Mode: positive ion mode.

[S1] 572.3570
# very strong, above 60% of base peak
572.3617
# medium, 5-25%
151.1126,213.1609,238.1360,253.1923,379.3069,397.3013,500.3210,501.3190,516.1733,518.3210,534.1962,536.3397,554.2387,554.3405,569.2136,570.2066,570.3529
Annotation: Neutral losses: 3 H2O to 518.3210. Observed at 6.0 min.

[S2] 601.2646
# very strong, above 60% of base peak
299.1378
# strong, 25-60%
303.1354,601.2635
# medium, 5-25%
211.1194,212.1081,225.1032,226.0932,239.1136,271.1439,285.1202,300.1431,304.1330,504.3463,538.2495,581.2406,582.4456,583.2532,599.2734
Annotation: Best ion formula, uncertain: C33H37N4O7+. Estimated probability 0.78. Observed at 6.5 min.
Assigned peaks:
  601.2635 = precursor
  583.2532 = C33H35N4O6+ loss of H2O
  303.1354 = C21H19O2+
  299.1378 = C17H19N2O3+
  285.1202 = C16H17N2O3+
  271.1439 = C21H19+

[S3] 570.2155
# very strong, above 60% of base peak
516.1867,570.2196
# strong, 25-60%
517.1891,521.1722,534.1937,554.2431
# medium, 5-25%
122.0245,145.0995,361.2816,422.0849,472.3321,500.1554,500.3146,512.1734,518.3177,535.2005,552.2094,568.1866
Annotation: Neutral losses: 2 H2O to 534.1937. Small ions: 145.0995 C11H13+. Observed at 5.9 min.

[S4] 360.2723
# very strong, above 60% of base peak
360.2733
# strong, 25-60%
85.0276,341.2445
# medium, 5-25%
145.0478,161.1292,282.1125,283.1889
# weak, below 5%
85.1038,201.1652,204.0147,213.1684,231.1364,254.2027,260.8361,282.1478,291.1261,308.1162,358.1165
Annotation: Small ions: 85.0276 C4H5O2+. Observed at 6.3 min.

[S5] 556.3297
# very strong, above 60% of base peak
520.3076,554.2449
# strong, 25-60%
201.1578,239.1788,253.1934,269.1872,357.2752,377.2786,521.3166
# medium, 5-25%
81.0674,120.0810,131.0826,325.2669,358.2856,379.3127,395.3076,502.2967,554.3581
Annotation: Neutral losses: 2 H2O to 520.3076, 3 H2O to 502.2967. Observed at 6.2 min.

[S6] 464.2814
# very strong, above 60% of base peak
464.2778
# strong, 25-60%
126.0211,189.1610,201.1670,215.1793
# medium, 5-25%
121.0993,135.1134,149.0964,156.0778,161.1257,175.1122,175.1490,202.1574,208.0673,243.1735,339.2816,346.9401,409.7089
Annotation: Best ion formula, uncertain: C26H42NO4S+. May be an in-source fragment. Observed at 6.4 min.

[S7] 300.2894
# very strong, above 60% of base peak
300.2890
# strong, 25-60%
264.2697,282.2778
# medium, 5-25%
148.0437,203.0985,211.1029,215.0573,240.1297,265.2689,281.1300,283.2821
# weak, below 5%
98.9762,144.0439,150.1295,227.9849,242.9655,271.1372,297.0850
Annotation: Ion formula C18H38NO2+; adduct and structure open. Observed at 6.2 min.

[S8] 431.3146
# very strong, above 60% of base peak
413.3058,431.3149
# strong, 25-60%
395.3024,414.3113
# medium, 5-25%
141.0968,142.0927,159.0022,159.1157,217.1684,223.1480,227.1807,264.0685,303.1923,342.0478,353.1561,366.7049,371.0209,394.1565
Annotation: Best ion formula, uncertain: C27H43O4+. Much of the strong signal is not assigned to this ion. Observed at 6.4 min.

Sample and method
Organism: Mus musculus
Acquired on: Bruker impact HD (Q-TOF)
Preparation in this study: Tissue and biofluid extracts analysed by LC-MS/MS on a Bruker impact HD Q-TOF.
Time: embryonic day 17.5
Dataset: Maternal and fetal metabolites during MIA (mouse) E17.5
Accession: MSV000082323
